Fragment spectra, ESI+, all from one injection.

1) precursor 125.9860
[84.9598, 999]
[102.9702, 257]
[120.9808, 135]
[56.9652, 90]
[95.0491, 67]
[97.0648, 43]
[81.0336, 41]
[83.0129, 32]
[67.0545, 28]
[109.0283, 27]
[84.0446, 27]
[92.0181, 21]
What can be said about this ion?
Likely calcium adduct ion: CaC3H4NO2+. Eluted at 5.3 min.

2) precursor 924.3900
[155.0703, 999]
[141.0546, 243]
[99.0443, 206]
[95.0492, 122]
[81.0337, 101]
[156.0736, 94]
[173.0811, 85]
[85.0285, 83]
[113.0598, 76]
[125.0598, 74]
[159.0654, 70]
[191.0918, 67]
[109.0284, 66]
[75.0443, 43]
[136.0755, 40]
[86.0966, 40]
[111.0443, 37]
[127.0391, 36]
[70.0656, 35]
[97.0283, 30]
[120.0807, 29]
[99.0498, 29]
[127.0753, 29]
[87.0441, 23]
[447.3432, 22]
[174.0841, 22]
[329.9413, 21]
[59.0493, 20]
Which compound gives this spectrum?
Small ions: 159.0654 C7H11O4+, 155.0703 C8H11O3+, 141.0546 C7H9O3+, 125.0598 C7H9O2+, 113.0598 C6H9O2+, 109.0284 C6H5O2+, 99.0443 C5H7O2+, 95.0492 C6H7O+, 85.0285 C4H5O2+, 81.0337 C5H5O+. Eluted at 5.3 min.

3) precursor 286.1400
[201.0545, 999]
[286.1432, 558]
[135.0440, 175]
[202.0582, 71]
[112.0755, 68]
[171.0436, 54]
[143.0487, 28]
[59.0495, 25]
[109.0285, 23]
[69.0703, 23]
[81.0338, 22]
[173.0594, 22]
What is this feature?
Ranked ion formulas (unconfirmed): C12H20N3O5+ (score 0.32, explains 69%). Small ions: 112.0755 C6H10NO+. Eluted at 5.3 min.

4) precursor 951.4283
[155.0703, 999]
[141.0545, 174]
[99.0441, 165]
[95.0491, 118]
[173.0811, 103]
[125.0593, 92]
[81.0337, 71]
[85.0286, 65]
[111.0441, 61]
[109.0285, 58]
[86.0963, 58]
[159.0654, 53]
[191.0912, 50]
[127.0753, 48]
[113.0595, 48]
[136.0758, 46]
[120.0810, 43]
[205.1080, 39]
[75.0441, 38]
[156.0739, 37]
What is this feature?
Small ions: 159.0654 C7H11O4+, 155.0703 C8H11O3+, 141.0545 C7H9O3+, 111.0441 C6H7O2+, 109.0285 C6H5O2+, 99.0441 C5H7O2+, 95.0491 C6H7O+, 86.0963 C5H12N+, 85.0286 C4H5O2+, 81.0337 C5H5O+. Eluted at 5.3 min.

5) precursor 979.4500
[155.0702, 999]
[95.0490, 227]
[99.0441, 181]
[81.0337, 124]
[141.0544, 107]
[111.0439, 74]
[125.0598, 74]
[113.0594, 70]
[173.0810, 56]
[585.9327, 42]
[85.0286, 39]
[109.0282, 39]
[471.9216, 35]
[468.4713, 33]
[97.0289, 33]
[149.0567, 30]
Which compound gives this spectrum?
Small ions: 155.0702 C8H11O3+, 125.0598 C7H9O2+, 111.0439 C6H7O2+, 99.0441 C5H7O2+, 95.0490 C6H7O+, 81.0337 C5H5O+. Eluted at 5.3 min.

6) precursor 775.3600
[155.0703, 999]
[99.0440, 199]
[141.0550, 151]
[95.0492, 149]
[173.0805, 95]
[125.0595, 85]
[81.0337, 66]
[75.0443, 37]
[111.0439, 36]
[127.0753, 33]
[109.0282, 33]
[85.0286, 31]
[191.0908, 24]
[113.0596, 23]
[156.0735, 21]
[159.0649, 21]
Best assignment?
Small ions: 155.0703 C8H11O3+, 141.0550 C7H9O3+, 99.0440 C5H7O2+, 95.0492 C6H7O+, 81.0337 C5H5O+. Eluted at 5.3 min.

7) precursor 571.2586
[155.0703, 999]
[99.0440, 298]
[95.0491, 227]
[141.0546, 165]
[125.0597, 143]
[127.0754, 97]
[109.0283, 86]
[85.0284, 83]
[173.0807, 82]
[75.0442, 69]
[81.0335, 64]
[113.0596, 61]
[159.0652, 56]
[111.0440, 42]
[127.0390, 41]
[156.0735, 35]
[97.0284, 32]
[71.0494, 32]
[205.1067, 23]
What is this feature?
Best ion formula, uncertain: C24H43O15+. Eluted at 5.3 min.
Peak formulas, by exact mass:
- 75.0442 C3H7O2+
- 81.0335 C5H5O+
- 85.0284 C4H5O2+
- 95.0491 C6H7O+
- 99.0440 C5H7O2+
- 109.0283 C6H5O2+
- 111.0440 C6H7O2+
- 113.0596 C6H9O2+
- 125.0597 C7H9O2+
- 127.0390 C6H7O3+
- 127.0754 C7H11O2+
- 141.0546 C7H9O3+
- 155.0703 C8H11O3+
- 159.0652 C7H11O4+
- 173.0807 C8H13O4+

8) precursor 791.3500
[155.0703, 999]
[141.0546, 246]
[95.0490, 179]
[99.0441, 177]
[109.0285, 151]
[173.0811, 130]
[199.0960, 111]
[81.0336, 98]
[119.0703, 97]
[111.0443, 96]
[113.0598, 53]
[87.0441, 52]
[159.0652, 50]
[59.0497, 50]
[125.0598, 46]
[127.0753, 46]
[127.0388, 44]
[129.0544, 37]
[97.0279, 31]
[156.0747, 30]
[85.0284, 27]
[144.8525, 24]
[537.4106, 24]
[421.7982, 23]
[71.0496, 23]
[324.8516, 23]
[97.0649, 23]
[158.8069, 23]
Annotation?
Small ions: 155.0703 C8H11O3+, 141.0546 C7H9O3+, 119.0703 C5H11O3+, 113.0598 C6H9O2+, 111.0443 C6H7O2+, 109.0285 C6H5O2+, 99.0441 C5H7O2+, 87.0441 C4H7O2+, 81.0336 C5H5O+, 59.0497 C3H7O+. Eluted at 5.3 min.

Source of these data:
Organism: Homo sapiens
Mass spectrometer: Q Exactive
Preparation in this study: Saliva dried, resuspended in 80% methanol-20% water, diluted 5x, injected in 50% MeOH; C18 reverse-phase UHPLC, Thermo Q Exactive, positive ESI, data-dependent MS/MS.
Time: 16:00 h
Extract: 80% methanol
Material: saliva
Study: SEED - Saliva Dataset
